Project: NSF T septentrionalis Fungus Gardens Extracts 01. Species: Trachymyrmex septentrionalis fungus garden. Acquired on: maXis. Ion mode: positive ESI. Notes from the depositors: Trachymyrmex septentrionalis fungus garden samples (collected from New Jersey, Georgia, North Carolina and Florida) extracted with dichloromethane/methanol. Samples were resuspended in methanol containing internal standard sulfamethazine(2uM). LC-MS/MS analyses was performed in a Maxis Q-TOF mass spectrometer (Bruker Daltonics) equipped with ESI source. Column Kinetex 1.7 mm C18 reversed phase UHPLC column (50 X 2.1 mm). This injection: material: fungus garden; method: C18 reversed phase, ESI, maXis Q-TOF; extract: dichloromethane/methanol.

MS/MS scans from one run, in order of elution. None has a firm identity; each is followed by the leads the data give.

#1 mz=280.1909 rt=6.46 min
{224.1274, 1.00}(C12H18NO3+ (C4H8 lost)) {280.1886, 0.48} {225.1322, 0.11}
{195.0901, 0.07} {194.0798, 0.03} {182.1155, 0.03}
{251.1528, 0.03} {241.0885, 0.02} {180.0580, 0.02}
{273.0798, 0.02}
Annotation: Ion C16H26NO3+, likely [M+H]+ of C16H25NO3; structure open. A better scan would help confirm this. (p = 0.72)

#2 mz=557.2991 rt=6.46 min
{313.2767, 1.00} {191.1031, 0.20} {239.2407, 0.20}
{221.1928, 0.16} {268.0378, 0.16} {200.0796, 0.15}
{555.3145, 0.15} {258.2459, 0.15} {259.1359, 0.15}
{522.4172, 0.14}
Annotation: Best ion formula, uncertain: C25H49O11S+. A better scan would help confirm this.

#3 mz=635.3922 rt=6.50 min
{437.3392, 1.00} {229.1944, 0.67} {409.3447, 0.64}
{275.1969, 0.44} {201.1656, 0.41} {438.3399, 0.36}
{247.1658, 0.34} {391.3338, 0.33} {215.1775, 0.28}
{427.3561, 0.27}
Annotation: Ion formula C39H55O7+; adduct and structure open.

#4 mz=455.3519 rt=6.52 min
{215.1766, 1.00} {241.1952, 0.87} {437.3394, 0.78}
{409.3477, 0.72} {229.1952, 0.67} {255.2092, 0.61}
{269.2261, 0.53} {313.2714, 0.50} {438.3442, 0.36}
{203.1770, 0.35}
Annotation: Ion formula C30H47O3+; adduct and structure open.

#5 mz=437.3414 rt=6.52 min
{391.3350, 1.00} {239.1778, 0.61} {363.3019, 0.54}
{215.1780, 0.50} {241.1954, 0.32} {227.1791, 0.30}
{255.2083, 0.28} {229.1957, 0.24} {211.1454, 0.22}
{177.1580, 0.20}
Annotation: Best ion formula, uncertain: C30H45O2+.

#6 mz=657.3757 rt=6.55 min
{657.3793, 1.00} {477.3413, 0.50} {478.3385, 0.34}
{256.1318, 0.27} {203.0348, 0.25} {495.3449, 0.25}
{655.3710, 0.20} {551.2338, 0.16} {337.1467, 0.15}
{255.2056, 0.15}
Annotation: Best ion formula, uncertain: C39H54NaO7+. This ion alone may not settle the call.

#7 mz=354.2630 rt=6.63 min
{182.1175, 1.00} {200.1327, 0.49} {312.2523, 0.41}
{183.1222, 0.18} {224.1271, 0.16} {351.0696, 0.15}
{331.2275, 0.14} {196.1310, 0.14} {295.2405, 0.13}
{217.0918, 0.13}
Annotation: Best ion formula, uncertain: C20H36NO4+.

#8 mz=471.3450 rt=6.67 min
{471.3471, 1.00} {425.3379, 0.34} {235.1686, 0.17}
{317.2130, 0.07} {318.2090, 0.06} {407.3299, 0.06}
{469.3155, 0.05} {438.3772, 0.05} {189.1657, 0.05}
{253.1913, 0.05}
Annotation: Best ion formula, uncertain: C30H47O4+.

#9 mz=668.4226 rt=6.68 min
{420.2464, 1.00} {264.1955, 0.78}(C16H26NO2+) {256.1257, 0.50}(C6H18N5O6+)
{333.2192, 0.44}(C22H27N3+•) {323.2324, 0.42}(C18H31N2O3+) {231.1698, 0.38}(C11H23N2O3+)
{351.2278, 0.34}(C19H31N2O4+) {282.2052, 0.32}(C16H28NO3+) {402.2392, 0.31}(C22H32N3O4+)
{254.2093, 0.22}
Annotation: Ion C33H58N5O9+, likely [M+H]+ of C33H57N5O9; structure open. A better scan would help confirm this. (p = 0.70).
Chance of each structure for C33H57N5O9 [M+H]+: Stephensiolide F, CCCCCCC=CCCCC(=O)NC1C(=O)NC(CO)C(=O)NC(CO)C(=O)NC(C(C)C)C(=O)NC(C(C)CC)C(=O)OC1C: 0.28 | other: 0.72

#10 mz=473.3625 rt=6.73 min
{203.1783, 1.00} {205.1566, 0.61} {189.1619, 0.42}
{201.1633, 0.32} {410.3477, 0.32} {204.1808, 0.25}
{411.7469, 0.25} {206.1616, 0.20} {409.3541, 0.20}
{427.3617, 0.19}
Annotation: Ion formula C30H49O4+; adduct and structure open. Some main peaks are unassigned, so the spectrum may be mixed.

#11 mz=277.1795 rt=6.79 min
{235.1701, 1.00}(C15H23O2+ (C2H2O lost)) {236.1779, 0.27}(C15H24O2+•) {179.1032, 0.26}
{217.1574, 0.19}(C15H21O+ (C2H4O2 lost)) {219.1399, 0.16} {207.8699, 0.11}
{225.8497, 0.11} {232.1822, 0.11}(C16H24O+•) {236.1452, 0.10}
{235.2142, 0.09}
Annotation: Best ion formula, uncertain: C17H25O3+. (p = 0.88)

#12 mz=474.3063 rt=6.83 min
{211.1333, 1.00}(C12H19O3+) {229.1419, 0.39} {339.1828, 0.19}
{212.1398, 0.14} {193.1212, 0.13}(C12H17O2+) {439.2650, 0.12}
{227.1811, 0.12} {175.1084, 0.12} {201.1643, 0.11}(C15H21+)
{213.1359, 0.08}
Annotation: Best ion formula, uncertain: C24H44NO8+. (p = 0.87)

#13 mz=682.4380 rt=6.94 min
{420.2491, 1.00}(C22H34N3O5+) {264.1950, 0.90}(C16H26NO2+) {438.2594, 0.74}(C22H36N3O6+)
{402.2373, 0.73}(C22H32N3O4+) {323.2289, 0.53}(C13H31N4O5+) {333.2144, 0.49}
{270.1459, 0.41} {351.2251, 0.35} {421.2512, 0.24}
{523.3431, 0.22}
Annotation: Ion C34H60N5O9+, likely [M+H]+ of C34H59N5O9; structure open. Class: Peptidomimetics. A better scan would help confirm this. (p = 0.85)

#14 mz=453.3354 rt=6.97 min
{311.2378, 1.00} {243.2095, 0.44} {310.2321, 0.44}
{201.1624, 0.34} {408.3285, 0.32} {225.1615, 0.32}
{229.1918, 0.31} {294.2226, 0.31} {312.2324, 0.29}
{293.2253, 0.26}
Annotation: Ion formula C30H45O3+; adduct and structure open. Some main peaks are unassigned, so the spectrum may be mixed.

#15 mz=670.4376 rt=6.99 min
{266.2108, 1.00}(C16H28NO2+) {422.2674, 0.72}(C24H38O6+•) {353.2420, 0.61}
{256.1277, 0.59}(C11H18N3O4+) {335.2326, 0.53}(C19H31N2O3+) {404.2555, 0.39}
{284.2191, 0.29} {325.2473, 0.26}(C18H33N2O3+) {440.2768, 0.23}
{238.2159, 0.21}(C15H28NO+)
Annotation: Tentatively Stephensiolide I, CCCCCCCCCCCC(=O)NC1C(=O)NC(CO)C(=O)NC(CO)C(=O)NC(C(C)C)C(=O)NC(C(C)CC)C(=O)OC1C or a related isomer (C33H59N5O9, [M+H]+). Class: Peptidomimetics. (p = 0.51).
Chance of each structure for C33H59N5O9 [M+H]+: Stephensiolide I, CCCCCCCCCCCC(=O)NC1C(=O)NC(CO)C(=O)NC(CO)C(=O)NC(C(C)C)C(=O)NC(C(C)CC)C(=O)OC1C: 0.27 | other: 0.73

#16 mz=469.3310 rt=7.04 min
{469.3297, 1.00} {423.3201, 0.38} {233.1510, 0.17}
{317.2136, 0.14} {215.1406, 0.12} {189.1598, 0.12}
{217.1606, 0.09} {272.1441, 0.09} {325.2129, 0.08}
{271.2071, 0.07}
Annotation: Ion formula C30H45O4+; adduct and structure open. A better scan would help confirm this.

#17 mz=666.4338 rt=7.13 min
{184.0730, 1.00}(C5H15NO4P+) {651.2373, 0.12} {523.4725, 0.08}
{582.2332, 0.07} {186.0757, 0.06} {664.4267, 0.06}
{227.1833, 0.06} {514.1620, 0.06} {464.1427, 0.05}
{576.7442, 0.05}
Annotation: Ion C33H65NO10P+, likely [M+H]+ of C33H64NO10P; structure open. Class: Glycerophospholipids. (p = 0.81)

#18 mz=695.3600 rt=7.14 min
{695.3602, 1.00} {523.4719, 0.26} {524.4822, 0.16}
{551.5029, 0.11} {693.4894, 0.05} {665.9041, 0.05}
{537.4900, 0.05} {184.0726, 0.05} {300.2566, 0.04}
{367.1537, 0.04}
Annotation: Ion formula C34H56NaO13+; adduct and structure open. This ion alone may not settle the call.

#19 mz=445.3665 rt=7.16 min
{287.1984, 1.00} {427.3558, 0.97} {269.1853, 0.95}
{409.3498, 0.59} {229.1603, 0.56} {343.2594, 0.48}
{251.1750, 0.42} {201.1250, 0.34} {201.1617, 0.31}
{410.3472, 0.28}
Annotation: Best ion formula, uncertain: C29H49O3+. Some main peaks are unassigned, so the spectrum may be mixed.

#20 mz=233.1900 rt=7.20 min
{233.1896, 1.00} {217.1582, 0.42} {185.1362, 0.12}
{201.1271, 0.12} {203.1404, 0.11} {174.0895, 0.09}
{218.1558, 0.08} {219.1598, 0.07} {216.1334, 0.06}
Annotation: Ion formula C16H25O+; adduct and structure open.

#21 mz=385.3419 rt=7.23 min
{268.2997, 1.00}(C18H38N+) {269.2947, 0.59}(C17H37N2+) {310.3097, 0.58}(C20H40NO+ (C2H5NO2 lost))
{292.3026, 0.37} {311.3071, 0.29} {293.2989, 0.18}
{349.2142, 0.17} {282.3062, 0.15} {305.6811, 0.15}
{385.3468, 0.15}
Annotation: Best ion formula, uncertain: C22H45N2O3+. (p = 0.81)

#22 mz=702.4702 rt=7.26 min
{184.0733, 1.00}(C5H15NO4P+) {699.4647, 0.06} {422.1877, 0.05}
{430.2585, 0.05} {629.7501, 0.05} {217.0812, 0.05}
{280.2042, 0.05}(C13H31NO3P+) {684.2930, 0.05} {563.4890, 0.04}
{329.2864, 0.04}
Annotation: Probably PS 31:1, C37H70NO10P, as [M+H-H2O]+. (p = 0.74)

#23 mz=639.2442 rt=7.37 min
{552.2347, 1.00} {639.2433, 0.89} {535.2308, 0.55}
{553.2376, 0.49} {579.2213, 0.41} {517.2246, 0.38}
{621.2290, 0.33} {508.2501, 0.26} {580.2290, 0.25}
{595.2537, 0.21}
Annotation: Ion formula C35H35N4O8+; adduct and structure open.

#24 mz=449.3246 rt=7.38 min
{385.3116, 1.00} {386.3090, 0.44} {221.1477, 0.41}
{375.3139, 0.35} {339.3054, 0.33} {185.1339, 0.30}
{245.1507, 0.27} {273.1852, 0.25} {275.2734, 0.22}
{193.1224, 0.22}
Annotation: Best ion formula, uncertain: C27H45O5+. Some main peaks are unassigned, so the spectrum may be mixed.

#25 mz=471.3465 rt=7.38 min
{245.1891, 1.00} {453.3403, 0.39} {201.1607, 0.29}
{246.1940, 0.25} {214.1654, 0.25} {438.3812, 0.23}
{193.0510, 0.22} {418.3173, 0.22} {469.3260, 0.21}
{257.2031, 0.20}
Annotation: Ion formula C30H47O4+; adduct and structure open. A better scan would help confirm this. Some main peaks are unassigned, so the spectrum may be mixed.

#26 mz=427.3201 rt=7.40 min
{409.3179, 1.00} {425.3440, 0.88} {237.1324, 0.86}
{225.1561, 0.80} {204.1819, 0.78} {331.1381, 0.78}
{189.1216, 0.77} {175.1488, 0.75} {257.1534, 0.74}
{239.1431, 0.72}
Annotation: Best ion formula, uncertain: C28H43O3+. Some main peaks are unassigned, so the spectrum may be mixed.

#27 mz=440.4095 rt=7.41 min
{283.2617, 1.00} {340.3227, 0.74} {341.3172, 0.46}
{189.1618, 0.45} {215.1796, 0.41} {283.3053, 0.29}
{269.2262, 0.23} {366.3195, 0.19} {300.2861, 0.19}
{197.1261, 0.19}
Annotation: Best ion formula, uncertain: C27H54NO3+. Some main peaks are unassigned, so the spectrum may be mixed.

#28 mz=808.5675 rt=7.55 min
{184.0733, 1.00}(C5H15NO4P+) {808.5659, 0.16}(precursor) {790.5638, 0.11}
{481.3252, 0.09} {334.2456, 0.08} {650.4288, 0.07}
{691.4645, 0.07} {333.2596, 0.07} {667.3402, 0.07}
{311.2573, 0.07}(C19H35O3+)
Annotation: Tentatively the lipid PS 36:0;O (C42H82NO11P, [M+H]+). (p = 0.57)

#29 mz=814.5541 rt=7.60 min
{184.0725, 1.00}(C5H15NO4P+) {523.4692, 0.20}(C33H63O4+) {778.5358, 0.11}(C44H77NO8P+ (2 H2O lost))
{811.4472, 0.11} {185.0800, 0.09}(C9H13O4+) {311.2610, 0.09}
{499.2846, 0.09} {751.3769, 0.08} {344.7381, 0.08}
{504.3367, 0.08}
Annotation: Tentatively the lipid PC 36:4;O2 (C44H80NO10P, [M+H]+). A better scan would help confirm this. (p = 0.68)

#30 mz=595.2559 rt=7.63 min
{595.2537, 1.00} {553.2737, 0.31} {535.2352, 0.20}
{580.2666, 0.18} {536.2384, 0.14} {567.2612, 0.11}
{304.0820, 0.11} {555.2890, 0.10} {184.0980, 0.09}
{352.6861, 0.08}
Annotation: Best ion formula, uncertain: C34H35N4O6+. A better scan would help confirm this.

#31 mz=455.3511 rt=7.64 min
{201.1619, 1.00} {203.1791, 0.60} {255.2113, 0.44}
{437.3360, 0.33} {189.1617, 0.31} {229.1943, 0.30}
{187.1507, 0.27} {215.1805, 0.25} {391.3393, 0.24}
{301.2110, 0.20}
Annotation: Ion formula C30H47O3+; adduct and structure open.

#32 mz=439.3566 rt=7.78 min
{213.1647, 1.00} {201.1636, 0.89}(C15H21+) {215.1796, 0.78}(C16H23+)
{393.3517, 0.72}(C29H45+ (CH2O2 lost)) {199.1463, 0.49} {187.1475, 0.45}(C14H19+)
{243.2068, 0.37} {255.2109, 0.35}(C19H27+) {259.1707, 0.32}
{241.1948, 0.30}(C18H25+)
Annotation: Ion formula C30H47O2+; adduct and structure open. (p = 1.00)

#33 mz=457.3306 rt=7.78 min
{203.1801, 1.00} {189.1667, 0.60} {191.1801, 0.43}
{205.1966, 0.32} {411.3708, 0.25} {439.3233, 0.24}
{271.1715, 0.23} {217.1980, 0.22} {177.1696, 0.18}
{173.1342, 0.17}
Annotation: Ion formula C29H45O4+; adduct and structure open. Some main peaks are unassigned, so the spectrum may be mixed.

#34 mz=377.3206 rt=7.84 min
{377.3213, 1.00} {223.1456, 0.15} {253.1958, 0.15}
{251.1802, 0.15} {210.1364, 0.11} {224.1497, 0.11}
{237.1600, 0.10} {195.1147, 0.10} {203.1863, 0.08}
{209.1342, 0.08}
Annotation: Best ion formula, uncertain: C28H41+. This ion alone may not settle the call.
